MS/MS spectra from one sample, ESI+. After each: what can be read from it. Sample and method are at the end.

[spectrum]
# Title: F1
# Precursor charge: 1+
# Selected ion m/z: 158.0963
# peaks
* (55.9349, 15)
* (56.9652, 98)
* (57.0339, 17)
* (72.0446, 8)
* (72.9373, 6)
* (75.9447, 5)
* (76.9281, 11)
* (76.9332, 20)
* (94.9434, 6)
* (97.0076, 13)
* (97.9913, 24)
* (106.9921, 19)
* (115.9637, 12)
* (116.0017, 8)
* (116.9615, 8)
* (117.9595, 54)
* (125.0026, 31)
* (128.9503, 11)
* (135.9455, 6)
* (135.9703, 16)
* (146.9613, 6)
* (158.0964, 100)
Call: Tentative composition C11H12N+. This ion alone may not settle the call. Some main peaks are unassigned, so the spectrum may be mixed. Elutes at 4.3 min.

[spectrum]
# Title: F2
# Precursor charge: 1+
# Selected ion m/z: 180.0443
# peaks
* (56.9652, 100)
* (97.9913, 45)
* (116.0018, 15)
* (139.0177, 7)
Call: Likely calcium adduct ion: CaC6H10N3O+. Elutes at 4.2 min.

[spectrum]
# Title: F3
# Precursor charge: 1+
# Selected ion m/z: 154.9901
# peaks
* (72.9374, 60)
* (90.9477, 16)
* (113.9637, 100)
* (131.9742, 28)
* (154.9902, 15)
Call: Likely inorganic or metal-containing ion. Elutes at 4.3 min.

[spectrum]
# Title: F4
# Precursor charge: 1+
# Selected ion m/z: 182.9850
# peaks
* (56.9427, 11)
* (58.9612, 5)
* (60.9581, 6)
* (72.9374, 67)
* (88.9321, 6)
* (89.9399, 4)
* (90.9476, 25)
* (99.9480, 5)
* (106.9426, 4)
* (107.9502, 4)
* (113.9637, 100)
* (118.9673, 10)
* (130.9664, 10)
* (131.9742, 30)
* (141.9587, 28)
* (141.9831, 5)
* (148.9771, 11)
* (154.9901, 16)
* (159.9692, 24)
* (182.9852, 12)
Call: Likely inorganic or metal-containing ion. Elutes at 4.1 min.

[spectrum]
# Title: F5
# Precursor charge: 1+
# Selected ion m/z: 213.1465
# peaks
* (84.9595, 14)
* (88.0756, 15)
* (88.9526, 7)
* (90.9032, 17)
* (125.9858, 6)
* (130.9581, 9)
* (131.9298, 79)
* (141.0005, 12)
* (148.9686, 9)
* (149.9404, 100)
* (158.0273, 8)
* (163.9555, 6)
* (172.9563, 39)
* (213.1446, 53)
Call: Likely inorganic or metal-containing ion. A better scan would help confirm this. Elutes at 4.1 min.

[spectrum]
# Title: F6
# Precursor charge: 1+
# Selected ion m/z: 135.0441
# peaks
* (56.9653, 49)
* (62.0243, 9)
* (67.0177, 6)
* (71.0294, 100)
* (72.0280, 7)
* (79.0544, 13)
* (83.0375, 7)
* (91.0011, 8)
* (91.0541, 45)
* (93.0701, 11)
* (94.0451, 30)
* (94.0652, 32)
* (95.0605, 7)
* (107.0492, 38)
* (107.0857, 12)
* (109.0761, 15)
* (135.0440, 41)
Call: Tentative composition C8H7O2+. Elutes at 3.8 min.

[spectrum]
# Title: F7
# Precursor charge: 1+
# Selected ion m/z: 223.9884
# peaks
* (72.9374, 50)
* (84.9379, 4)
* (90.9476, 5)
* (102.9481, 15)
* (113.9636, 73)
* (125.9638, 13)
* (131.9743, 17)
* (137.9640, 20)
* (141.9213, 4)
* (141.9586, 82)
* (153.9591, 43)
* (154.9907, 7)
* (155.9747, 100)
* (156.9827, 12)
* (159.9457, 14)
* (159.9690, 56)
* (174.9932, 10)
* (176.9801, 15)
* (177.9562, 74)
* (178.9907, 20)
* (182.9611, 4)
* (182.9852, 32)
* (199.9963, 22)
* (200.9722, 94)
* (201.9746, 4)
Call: Likely inorganic or metal-containing ion. Elutes at 4.1 min.

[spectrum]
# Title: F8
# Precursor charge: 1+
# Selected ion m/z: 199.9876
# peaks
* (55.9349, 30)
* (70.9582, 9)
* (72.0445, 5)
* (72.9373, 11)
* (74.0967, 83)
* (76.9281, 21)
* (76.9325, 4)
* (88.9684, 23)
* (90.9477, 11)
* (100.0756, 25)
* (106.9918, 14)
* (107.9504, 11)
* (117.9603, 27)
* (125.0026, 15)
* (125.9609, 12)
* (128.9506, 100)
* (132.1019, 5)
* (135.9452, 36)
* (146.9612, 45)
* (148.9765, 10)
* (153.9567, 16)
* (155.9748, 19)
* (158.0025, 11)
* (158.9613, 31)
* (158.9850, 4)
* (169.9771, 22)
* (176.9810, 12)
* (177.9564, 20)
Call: Likely inorganic or metal-containing ion. Elutes at 4.0 min.

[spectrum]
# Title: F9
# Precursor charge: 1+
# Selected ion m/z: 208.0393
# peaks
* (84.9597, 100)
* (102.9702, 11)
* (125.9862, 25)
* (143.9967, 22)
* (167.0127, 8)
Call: Likely calcium adduct ion: CaC7H10N3O2+. Elutes at 4.2 min.

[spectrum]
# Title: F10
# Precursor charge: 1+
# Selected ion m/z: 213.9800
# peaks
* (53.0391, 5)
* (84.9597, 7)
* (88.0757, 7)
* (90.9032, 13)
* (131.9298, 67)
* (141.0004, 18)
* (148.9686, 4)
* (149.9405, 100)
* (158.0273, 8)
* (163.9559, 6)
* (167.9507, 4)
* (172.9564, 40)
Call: Likely inorganic or metal-containing ion. Elutes at 4.2 min.

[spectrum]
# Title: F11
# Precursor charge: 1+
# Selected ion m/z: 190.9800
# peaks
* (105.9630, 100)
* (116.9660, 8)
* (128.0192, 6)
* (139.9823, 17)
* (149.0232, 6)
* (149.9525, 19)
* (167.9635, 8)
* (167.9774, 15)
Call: Likely inorganic or metal-containing ion. Elutes at 4.2 min.

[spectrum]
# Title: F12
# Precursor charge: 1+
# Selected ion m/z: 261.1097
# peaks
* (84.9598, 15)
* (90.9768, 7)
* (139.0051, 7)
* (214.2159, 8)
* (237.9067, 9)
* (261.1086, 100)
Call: Tentative composition C13H18NaO4+. This ion alone may not settle the call. Elutes at 4.3 min.

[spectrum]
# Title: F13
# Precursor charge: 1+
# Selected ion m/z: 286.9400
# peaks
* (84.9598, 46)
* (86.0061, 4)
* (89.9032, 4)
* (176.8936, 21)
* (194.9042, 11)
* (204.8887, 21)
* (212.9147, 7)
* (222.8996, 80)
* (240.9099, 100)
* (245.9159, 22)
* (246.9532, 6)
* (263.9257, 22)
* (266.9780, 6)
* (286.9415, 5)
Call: Likely inorganic or metal-containing ion. Elutes at 4.1 min.

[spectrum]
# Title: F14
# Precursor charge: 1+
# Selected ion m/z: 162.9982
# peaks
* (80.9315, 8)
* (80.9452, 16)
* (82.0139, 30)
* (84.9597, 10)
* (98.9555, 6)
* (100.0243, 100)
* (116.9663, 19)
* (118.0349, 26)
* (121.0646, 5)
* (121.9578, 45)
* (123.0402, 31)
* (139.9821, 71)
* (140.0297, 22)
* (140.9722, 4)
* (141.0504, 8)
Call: Likely inorganic or metal-containing ion. A better scan would help confirm this. Elutes at 4.1 min.

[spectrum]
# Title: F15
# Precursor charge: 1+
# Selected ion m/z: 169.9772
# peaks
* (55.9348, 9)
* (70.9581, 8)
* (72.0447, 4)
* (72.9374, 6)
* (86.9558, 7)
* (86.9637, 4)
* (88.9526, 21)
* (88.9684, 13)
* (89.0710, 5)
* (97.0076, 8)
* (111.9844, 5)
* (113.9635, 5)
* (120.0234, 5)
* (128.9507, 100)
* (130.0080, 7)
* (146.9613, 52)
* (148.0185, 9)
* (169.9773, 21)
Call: Likely inorganic or metal-containing ion. Elutes at 4.1 min.

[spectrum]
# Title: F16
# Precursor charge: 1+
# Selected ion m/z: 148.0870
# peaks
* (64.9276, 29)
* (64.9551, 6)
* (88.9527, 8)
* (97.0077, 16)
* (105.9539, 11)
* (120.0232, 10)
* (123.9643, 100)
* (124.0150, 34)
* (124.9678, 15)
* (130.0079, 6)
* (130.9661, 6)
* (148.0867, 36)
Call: Tentative composition C8H10N3+. This spectrum alone may not be enough to confirm it. Some main peaks are unassigned, so the spectrum may be mixed. Elutes at 4.0 min.

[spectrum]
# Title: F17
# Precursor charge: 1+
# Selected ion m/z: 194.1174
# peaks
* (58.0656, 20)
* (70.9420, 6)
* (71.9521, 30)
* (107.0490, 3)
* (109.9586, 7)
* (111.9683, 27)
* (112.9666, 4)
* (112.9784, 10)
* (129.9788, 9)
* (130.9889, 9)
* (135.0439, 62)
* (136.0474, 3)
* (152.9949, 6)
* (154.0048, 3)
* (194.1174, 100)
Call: Ion C11H16NO2+, likely [M]+ of C11H16NO2; structure open. Elutes at 4.1 min.

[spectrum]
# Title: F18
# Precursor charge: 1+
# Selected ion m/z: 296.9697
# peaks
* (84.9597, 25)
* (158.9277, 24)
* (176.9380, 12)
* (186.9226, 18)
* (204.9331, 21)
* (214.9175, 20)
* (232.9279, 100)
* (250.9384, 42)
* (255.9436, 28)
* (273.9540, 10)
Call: Likely inorganic or metal-containing ion. Elutes at 3.9 min.

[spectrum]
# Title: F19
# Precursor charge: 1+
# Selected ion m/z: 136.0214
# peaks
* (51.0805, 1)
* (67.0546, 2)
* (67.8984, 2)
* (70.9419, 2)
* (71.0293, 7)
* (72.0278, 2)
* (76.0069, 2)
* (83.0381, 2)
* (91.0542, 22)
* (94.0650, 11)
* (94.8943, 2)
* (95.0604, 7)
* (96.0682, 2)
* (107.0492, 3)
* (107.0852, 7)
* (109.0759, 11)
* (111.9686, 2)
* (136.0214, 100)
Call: No formula scored well. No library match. Elutes at 3.9 min.

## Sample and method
Instrument: Q Exactive
Sample: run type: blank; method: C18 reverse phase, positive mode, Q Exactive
Data set: ONR Primary - plasma
